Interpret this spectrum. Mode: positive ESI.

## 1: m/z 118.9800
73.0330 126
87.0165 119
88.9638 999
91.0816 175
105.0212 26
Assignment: Likely inorganic or metal-containing ion. A better scan would help confirm this. RT = 10.3 min

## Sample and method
Organism: Homo sapiens
MS platform: LTQ Orbitrap Velos (Thermo Scientific)
Study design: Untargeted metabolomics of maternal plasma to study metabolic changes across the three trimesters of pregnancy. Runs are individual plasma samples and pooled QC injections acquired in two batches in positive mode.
Material: maternal plasma
Project: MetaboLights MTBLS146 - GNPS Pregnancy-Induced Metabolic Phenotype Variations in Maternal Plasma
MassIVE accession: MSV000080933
